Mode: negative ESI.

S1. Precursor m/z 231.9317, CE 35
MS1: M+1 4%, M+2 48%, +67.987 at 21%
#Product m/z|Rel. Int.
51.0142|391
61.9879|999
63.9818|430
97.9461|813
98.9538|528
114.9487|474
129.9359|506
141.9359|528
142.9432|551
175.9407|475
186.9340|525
Reads as inorganic or metal-containing ion. tR 3.4 min.

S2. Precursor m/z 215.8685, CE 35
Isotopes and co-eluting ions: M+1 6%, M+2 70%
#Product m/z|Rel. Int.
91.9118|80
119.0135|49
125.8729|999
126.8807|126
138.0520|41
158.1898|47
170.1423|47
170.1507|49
Reads as inorganic or metal-containing ion. tR 3.4 min.

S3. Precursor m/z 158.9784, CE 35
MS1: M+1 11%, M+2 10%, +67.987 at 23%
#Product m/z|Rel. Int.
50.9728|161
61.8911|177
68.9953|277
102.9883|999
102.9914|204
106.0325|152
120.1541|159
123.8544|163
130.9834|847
Likely magnesium adduct ion: MgC3H3O6-. A better scan would help confirm this. tR 3.4 min.

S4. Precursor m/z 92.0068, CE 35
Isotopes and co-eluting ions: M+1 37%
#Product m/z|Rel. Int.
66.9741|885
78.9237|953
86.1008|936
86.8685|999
Reads as inorganic or metal-containing ion. tR 3.4 min.

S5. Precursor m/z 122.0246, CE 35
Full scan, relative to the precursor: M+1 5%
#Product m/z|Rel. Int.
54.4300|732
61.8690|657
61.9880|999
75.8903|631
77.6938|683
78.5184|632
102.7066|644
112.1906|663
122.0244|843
Ion formula probably C6H4NO2-. A better scan would help confirm this. Some main peaks are unassigned, so the spectrum may be mixed. tR 3.4 min.

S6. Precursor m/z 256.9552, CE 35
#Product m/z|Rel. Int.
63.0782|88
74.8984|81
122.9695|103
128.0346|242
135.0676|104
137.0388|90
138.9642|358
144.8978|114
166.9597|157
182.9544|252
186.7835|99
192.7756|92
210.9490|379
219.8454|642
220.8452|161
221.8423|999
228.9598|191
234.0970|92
Reads as inorganic or metal-containing ion. The spectrum may be mixed. tR 3.5 min.

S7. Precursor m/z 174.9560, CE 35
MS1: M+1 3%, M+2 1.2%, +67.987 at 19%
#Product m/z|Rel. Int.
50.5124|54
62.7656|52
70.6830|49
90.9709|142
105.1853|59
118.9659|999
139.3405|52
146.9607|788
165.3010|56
Likely calcium adduct ion: CaC3H3O6-. tR 3.5 min.

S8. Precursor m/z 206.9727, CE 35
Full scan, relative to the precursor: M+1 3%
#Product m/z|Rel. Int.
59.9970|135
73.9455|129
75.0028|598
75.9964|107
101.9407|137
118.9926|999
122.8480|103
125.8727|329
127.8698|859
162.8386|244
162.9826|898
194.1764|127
Reads as inorganic or metal-containing ion. tR 3.5 min.

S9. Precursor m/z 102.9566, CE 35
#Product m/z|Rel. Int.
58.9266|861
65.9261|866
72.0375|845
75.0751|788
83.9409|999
Reads as inorganic or metal-containing ion. tR 3.5 min.

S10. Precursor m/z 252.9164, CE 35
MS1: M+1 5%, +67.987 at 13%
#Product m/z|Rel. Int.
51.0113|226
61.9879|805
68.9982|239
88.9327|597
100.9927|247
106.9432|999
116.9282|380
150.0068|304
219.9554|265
Reads as inorganic or metal-containing ion. tR 3.5 min.

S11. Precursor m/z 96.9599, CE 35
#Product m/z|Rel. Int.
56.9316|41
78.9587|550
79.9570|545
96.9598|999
Reads as inorganic or metal-containing ion. A better scan would help confirm this. tR 3.5 min.

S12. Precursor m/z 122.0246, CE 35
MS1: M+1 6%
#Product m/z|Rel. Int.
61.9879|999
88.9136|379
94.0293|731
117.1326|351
Ion formula probably C6H4NO2-. A better scan would help confirm this. Some main peaks are unassigned, so the spectrum may be mixed. tR 3.5 min.

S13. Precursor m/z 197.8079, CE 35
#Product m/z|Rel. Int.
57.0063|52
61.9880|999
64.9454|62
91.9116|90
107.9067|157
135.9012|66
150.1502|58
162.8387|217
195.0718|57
Reads as inorganic or metal-containing ion. The spectrum may be mixed. tR 3.5 min.

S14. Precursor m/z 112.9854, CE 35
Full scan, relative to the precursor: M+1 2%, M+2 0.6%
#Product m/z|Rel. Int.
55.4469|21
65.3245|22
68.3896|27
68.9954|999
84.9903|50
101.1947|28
[M-H]- of C2HF3O2, probably Trifluoroacetic acid, O=C(O)C(F)(F)F. tR 3.5 min.
Fragment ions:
68.9954 = CF3- (loss of CO2)
84.9903 = CF3O- (loss of CO)
Ranked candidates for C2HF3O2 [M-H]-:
Trifluoroacetic acid, O=C(O)C(F)(F)F 0.81
other 0.19

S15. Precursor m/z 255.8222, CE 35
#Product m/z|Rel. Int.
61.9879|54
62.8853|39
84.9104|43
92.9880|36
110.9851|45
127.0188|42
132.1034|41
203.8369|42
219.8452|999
Reads as inorganic or metal-containing ion. tR 3.5 min.

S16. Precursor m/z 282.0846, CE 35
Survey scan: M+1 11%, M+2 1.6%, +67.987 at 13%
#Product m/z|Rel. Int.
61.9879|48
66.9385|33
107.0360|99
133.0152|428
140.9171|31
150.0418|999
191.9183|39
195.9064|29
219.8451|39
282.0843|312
[M-H]- of C10H13N5O5; a weak lead is Guanosine, Nc1nc2c(ncn2C2OC(CO)C(O)C2O)c(=O)[nH]1 or something close to it. tR 3.6 min.
Fragment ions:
107.0360 = C4H3N4-
150.0418 = C5H4N5O-
282.0843 = C10H12N5O5- (precursor)
Ranked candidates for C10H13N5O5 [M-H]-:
Guanosine, Nc1nc2c(ncn2C2OC(CO)C(O)C2O)c(=O)[nH]1 0.41
other 0.59

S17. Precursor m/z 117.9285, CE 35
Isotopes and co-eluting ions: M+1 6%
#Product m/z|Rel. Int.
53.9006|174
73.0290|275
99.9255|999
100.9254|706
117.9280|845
Reads as inorganic or metal-containing ion. tR 3.6 min.

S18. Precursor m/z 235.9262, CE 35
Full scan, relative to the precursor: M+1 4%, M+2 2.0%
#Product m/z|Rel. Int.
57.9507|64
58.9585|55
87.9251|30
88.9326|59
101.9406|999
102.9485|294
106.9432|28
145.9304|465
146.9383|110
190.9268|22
Reads as inorganic or metal-containing ion. tR 3.6 min.

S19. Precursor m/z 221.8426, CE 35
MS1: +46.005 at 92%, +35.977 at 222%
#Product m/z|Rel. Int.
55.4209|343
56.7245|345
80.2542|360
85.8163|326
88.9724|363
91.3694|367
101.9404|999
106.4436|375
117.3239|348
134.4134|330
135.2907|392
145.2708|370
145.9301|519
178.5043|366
Reads as inorganic or metal-containing ion. tR 3.6 min.

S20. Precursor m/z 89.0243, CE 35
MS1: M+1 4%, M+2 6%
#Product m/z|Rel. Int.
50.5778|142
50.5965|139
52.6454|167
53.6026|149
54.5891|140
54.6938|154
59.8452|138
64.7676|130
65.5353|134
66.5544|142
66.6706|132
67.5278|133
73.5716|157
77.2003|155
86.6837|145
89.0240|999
Ion formula probably C3H5O3-. Possibly formed in the source. Some main peaks are unassigned, so the spectrum may be mixed. tR 3.6 min.

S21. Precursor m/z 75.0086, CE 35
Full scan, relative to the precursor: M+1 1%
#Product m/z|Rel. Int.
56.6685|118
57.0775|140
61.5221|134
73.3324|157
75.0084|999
Composition C2H3O3-; not identified further. A better scan would help confirm this. tR 3.6 min.

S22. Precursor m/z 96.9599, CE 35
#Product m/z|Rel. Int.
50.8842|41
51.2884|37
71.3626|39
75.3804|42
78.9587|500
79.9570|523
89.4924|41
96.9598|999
Reads as inorganic or metal-containing ion. A better scan would help confirm this. tR 3.6 min.

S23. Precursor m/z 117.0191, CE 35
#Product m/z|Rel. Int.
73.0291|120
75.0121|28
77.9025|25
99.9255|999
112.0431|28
Ion formula probably C4H5O4-. A better scan would help confirm this. Some main peaks are unassigned, so the spectrum may be mixed. The spectrum may be mixed. tR 3.6 min.

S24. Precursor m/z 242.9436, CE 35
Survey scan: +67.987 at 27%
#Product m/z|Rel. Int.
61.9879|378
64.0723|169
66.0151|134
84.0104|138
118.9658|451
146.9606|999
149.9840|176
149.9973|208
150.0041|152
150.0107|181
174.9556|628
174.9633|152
Reads as inorganic or metal-containing ion. tR 3.6 min.

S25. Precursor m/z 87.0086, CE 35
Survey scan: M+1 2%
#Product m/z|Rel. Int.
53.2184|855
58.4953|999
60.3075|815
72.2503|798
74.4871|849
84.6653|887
Ion formula probably C3H3O3-. Possibly formed in the source. Some main peaks are unassigned, so the spectrum may be mixed. tR 3.6 min.

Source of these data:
Organism: Vibrio cholerae
Instrument: Thermo Fusion Orbitrap
Strain: N16961 background
Method: rp neg
Material: bacterial cells
Run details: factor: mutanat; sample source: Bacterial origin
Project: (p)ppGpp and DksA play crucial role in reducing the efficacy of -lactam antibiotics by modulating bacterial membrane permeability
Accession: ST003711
